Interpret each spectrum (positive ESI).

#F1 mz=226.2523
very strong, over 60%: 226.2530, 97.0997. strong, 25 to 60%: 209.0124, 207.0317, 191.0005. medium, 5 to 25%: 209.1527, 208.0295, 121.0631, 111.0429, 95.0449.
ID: Tentative composition C15H32N+. Eluted at 9.3 min.

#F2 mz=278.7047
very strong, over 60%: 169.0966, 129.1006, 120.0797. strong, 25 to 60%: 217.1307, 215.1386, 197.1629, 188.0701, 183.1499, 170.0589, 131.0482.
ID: Unknown. Eluted at 4.3 min.

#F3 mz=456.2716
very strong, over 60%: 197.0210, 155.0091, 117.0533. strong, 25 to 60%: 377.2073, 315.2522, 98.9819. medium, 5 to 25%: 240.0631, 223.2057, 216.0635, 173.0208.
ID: A weak lead: LPE 15:0;O, C20H42NO8P, [M+H]+. Eluted at 8.7 min.
Peaks: 377.2073 C18H34O6P+ (C2H9NO2 lost); 315.2522 C18H35O4+ (C2H8NO4P lost); 223.2057 C15H27O+; 155.0091 C3H8O5P+; 117.0533 C5H9O3+; 98.9819 H4O4P+

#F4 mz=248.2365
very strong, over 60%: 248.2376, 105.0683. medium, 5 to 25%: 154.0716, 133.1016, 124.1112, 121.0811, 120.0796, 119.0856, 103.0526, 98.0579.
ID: Tentative composition C17H30N+. Eluted at 9.0 min.
Peaks: 248.2376 C17H30N+ precursor; 133.1016 C10H13+ (C7H17N lost); 124.1112 C8H14N+ (C9H16 lost); 120.0796 C8H10N+ (C9H20 lost); 119.0856 C9H11+ (C8H19N lost); 105.0683 C8H9+ (C9H21N lost); 103.0526 C8H7+ (C9H23N lost)

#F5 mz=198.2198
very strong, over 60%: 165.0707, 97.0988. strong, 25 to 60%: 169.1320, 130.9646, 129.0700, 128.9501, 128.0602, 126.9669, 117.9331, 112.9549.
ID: Ion formula C13H28N+; adduct and structure open. This scan alone may not settle the call. Some main peaks are unassigned, so the spectrum may be mixed. Eluted at 8.3 min.

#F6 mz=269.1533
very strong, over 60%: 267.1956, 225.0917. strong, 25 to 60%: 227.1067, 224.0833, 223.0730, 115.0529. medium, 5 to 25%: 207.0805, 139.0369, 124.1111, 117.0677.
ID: Losses from the precursor: C3H6 to 227.1067. Eluted at 6.9 min.

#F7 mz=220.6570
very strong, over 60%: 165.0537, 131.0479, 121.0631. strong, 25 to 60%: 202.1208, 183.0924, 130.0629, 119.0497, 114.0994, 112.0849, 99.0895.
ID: Not annotated. Eluted at 4.2 min.

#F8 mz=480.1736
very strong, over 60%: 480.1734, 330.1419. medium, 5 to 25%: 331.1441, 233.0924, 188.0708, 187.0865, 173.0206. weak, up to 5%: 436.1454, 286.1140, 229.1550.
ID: C23H27N3NaO7+; most likely C23H27N3O7 as [M+Na]+. No structure assigned. Likely class: Benzene and substituted derivatives. This ion alone may not settle the call. Eluted at 7.2 min.
Peaks: 480.1734 C23H27N3NaO7+ precursor; 188.0708 C11H10NO2+; 187.0865 C11H11N2O+

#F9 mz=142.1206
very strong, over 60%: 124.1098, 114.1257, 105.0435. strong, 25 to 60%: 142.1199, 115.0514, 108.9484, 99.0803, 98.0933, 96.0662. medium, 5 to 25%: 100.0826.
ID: Losses from the precursor: H2O to 124.1098, CO to 114.1257. Small ions: 114.1257 C7H16N+. Eluted at 4.4 min.

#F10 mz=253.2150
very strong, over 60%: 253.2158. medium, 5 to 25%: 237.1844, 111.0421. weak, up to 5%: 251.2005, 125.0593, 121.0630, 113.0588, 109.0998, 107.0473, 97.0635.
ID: C16H29O2+; most likely C16H28O2 as [M+H]+. No structure assigned. Eluted at 9.8 min.
Peaks: 253.2158 C16H29O2+ precursor; 237.1844 C15H25O2+ (CH4 lost); 125.0593 C7H9O2+ (C9H20 lost); 121.0630 C8H9O+ (C8H20O lost); 113.0588 C6H9O2+ (C10H20 lost); 111.0421 C6H7O2+ (C10H22 lost); 109.0998 C8H13+ (C8H16O2 lost); 107.0473 C7H7O+ (C9H22O lost); 97.0635 C6H9O+ (C10H20O lost)

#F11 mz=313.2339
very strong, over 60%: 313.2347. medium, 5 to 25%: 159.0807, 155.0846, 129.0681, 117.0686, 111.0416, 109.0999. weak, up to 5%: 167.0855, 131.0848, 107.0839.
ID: Formula candidates: C18H33O4+, score 0.32. Eluted at 10.2 min.

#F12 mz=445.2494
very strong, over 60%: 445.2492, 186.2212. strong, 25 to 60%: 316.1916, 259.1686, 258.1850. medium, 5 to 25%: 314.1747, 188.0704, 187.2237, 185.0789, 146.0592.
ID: Formula candidates: C25H37N2O3S+, score 0.44. Eluted at 8.4 min.

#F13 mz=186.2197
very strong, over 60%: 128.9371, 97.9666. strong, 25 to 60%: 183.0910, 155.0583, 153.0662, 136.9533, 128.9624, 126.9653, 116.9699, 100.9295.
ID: Tentative composition C12H28N+. This scan alone may not settle the call. Some main peaks are unassigned, so the spectrum may be mixed. Eluted at 8.4 min.

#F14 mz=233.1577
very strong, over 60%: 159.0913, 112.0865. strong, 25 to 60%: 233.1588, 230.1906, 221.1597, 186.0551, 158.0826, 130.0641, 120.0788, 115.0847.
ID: Small ions: 115.0847 C5H11N2O+. Eluted at 4.3 min.

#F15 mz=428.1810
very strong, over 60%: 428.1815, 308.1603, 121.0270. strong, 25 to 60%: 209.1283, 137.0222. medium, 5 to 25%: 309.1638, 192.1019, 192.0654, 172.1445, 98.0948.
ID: C22H26N3O6+; most likely C22H25N3O6 as [M+H]+. No structure assigned. Likely class: Benzene and substituted derivatives. Eluted at 7.5 min.
Ranked candidates for C22H25N3O6 [M+H]+: CC1OC(c2cccc(O)c2O)=NC1C(=O)NCCCCNC(=O)c1ccccc1O (in silico) (0.20); other (0.80)
Peaks: 428.1815 C22H26N3O6+ precursor; 192.1019 C11H14NO2+; 192.0654 C10H10NO3+; 137.0222 C7H5O3+; 121.0270 C7H5O2+; 98.0948 C6H12N+

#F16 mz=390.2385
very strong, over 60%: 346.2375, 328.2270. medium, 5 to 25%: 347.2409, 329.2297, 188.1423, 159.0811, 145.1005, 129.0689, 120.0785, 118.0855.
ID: Tentative composition C21H32N3O4+. This scan alone may not settle the call. Eluted at 6.4 min.

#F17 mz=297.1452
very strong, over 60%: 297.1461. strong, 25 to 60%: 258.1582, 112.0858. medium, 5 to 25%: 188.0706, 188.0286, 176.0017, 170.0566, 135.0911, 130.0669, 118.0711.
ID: Tentative composition C17H22NaO3+. This ion alone may not settle the call. Eluted at 7.9 min.

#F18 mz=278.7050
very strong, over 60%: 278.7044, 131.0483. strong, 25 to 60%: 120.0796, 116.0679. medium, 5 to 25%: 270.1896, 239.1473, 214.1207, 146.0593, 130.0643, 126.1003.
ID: Not annotated. Eluted at 4.4 min.

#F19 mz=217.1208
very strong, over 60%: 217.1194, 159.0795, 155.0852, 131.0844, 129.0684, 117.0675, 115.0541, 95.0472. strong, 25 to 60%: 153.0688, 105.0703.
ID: Tentative composition C14H17O2+. Eluted at 8.3 min.
Ranked candidates for C14H16O2 [M+H]+: Acylfulvene, CC1=CC2=C(C)C3(CC3)C(C)(O)C(=O)C2=C1 (0.14); C=C1CC=CC2(C)CC3OC(=O)C=C3CC12 (0.05); other (0.81)
Peaks: 217.1194 C14H17O2+ precursor; 159.0795 C11H11O+ (C3H6O lost); 155.0852 C12H11+ (C2H6O2 lost); 153.0688 C12H9+ (C2H8O2 lost); 131.0844 C10H11+ (C4H6O2 lost); 129.0684 C10H9+ (C4H8O2 lost); 117.0675 C9H9+ (C5H8O2 lost); 115.0541 C9H7+ (C5H10O2 lost); 105.0703 C8H9+ (C6H8O2 lost); 95.0472 C6H7O+ (C8H10O lost)

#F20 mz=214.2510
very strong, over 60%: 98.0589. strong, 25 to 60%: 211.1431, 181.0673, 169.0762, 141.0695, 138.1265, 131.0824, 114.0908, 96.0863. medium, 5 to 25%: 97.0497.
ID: Tentative composition C14H32N+. This scan alone may not settle the call. Some main peaks are unassigned, so the spectrum may be mixed. Eluted at 9.6 min.

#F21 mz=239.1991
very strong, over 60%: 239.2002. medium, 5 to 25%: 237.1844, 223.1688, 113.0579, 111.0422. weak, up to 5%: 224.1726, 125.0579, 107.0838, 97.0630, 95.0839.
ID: C15H27O2+; most likely C15H26O2 as [M+H]+. No structure assigned. This scan alone may not settle the call. Eluted at 9.2 min.
Peaks: 239.2002 C15H27O2+ precursor; 223.1688 C14H23O2+ (CH4 lost); 125.0579 C7H9O2+ (C8H18 lost); 113.0579 C6H9O2+ (C9H18 lost); 111.0422 C6H7O2+ (C9H20 lost); 107.0838 C8H11+ (C7H16O2 lost); 97.0630 C6H9O+ (C9H18O lost); 95.0839 C7H11+ (C8H16O2 lost)

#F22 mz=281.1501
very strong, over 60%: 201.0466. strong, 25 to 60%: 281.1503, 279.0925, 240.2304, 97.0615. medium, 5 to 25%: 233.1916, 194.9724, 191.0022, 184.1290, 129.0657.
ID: Unknown. Eluted at 8.2 min.

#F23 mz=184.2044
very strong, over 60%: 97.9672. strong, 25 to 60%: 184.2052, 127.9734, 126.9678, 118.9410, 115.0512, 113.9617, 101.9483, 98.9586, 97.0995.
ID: Small ions: 97.0995 C7H13+. Eluted at 7.8 min.

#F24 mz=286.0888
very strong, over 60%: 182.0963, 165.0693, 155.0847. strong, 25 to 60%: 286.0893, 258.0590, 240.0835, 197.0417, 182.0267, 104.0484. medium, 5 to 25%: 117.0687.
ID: Losses from the precursor: CH2O2 to 240.0835. Formula candidates: C16H16NO2S+, score 0.62. If right, neutral C16H15NO2S, [M+H]+. Under C16H16NO2S+: assigned ions: 240.0835 C15H14NS+, 197.0417 C13H9S+, 182.0267 C8H8NO2S+, 165.0693 C13H9+, 155.0847 C12H11+, 117.0687 C9H9+, 104.0484 C7H6N+. Eluted at 7.1 min.

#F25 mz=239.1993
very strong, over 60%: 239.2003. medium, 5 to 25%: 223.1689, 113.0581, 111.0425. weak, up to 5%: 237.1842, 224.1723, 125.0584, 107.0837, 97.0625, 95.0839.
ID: C15H27O2+; most likely C15H26O2 as [M+H]+. No structure assigned. This scan alone may not settle the call. Eluted at 9.3 min.
Peaks: 239.2003 C15H27O2+ precursor; 223.1689 C14H23O2+ (CH4 lost); 125.0584 C7H9O2+ (C8H18 lost); 113.0581 C6H9O2+ (C9H18 lost); 111.0425 C6H7O2+ (C9H20 lost); 107.0837 C8H11+ (C7H16O2 lost); 97.0625 C6H9O+ (C9H18O lost); 95.0839 C7H11+ (C8H16O2 lost)

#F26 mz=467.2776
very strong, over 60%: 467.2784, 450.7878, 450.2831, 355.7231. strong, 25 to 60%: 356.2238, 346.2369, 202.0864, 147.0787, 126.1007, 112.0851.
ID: Unknown. Eluted at 7.8 min.

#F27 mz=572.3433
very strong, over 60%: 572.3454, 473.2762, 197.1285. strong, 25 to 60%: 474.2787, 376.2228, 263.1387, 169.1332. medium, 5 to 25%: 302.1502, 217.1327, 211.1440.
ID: [M+H]+ of C30H45N5O6; a weak lead is CC(C)CC(NC(=O)C(Cc1ccccc1)NC(=O)C1CCCN1C(=O)C1CCCN1C(=O)C(N)C(C)C)C(=O)O or something close to it. Likely class: Polypeptides. Eluted at 5.8 min.
Ranked candidates for C30H45N5O6 [M+H]+: CC(C)CC(NC(=O)C(Cc1ccccc1)NC(=O)C1CCCN1C(=O)C1CCCN1C(=O)C(N)C(C)C)C(=O)O (0.54); CCC(C)C(NC(=O)C(Cc1ccccc1)NC(=O)C1CCCN1C(=O)C1CCCN1C(=O)C(N)C(C)C)C(=O)O (in silico) (0.05); other (0.41)
Peaks: 572.3454 C30H46N5O6+ precursor; 473.2762 C25H37N4O5+ (C5H9NO lost); 217.1327 C13H17N2O+; 169.1332 C9H17N2O+

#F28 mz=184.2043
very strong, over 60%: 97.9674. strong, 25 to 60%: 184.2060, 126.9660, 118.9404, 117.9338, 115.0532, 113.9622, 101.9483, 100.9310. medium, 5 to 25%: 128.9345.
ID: Unassigned. Eluted at 7.7 min.

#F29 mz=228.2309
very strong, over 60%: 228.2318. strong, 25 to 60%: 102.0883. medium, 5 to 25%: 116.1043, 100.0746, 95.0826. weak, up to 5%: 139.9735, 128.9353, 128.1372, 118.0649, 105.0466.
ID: Ion formula C14H30NO+; adduct and structure open. This scan alone may not settle the call. Eluted at 10.9 min.

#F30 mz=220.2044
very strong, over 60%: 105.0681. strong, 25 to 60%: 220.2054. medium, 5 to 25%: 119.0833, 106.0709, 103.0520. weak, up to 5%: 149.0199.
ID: Tentative composition C15H26N+. Likely class: Benzene and substituted derivatives. Eluted at 7.8 min.
Peaks: 220.2054 C15H26N+ precursor; 119.0833 C9H11+ (C6H15N lost); 105.0681 C8H9+ (C7H17N lost); 103.0520 C8H7+ (C7H19N lost)

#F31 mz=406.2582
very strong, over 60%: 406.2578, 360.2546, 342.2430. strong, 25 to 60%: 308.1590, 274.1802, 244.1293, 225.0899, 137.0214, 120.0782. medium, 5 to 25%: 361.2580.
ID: Tentative composition C23H36NO5+. Eluted at 6.9 min.
Peaks: 406.2578 C23H36NO5+ precursor; 342.2430 C22H32NO2+ (CH2O2 + H2O lost); 274.1802 C17H24NO2+ (C6H12O3 lost); 244.1293 C15H18NO2+ (C8H18O3 lost); 137.0214 C7H5O3+; 120.0782 C8H10N+

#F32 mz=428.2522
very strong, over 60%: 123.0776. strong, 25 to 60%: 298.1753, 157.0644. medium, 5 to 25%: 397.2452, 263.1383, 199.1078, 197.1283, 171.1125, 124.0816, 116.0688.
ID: Tentative composition C19H34N5O6+. This spectrum alone may not be enough to confirm it. Eluted at 5.9 min.
Peaks: 298.1753 C14H24N3O4+ (C5H10N2O2 lost); 263.1383 C14H19N2O3+ (C5H15N3O3 lost); 197.1283 C10H17N2O2+; 171.1125 C8H15N2O2+; 157.0644 C11H9O+; 116.0688 C5H10NO2+

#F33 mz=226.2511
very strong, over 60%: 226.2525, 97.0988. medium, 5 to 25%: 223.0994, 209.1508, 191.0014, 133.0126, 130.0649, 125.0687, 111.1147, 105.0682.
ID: Tentative composition C15H32N+. Eluted at 9.3 min.

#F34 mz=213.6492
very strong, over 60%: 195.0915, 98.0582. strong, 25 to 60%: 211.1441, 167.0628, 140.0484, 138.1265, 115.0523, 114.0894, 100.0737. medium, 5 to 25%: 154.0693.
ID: Unassigned. Eluted at 4.3 min.

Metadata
Organism or sample type: Photorhabdus
Acquired on: impact
Preparation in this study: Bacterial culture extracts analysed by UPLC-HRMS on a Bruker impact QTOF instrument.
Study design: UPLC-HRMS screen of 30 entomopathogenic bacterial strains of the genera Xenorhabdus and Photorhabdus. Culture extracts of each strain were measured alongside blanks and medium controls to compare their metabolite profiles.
Project: Xenorhabdus Photorhabdus GoetheUni
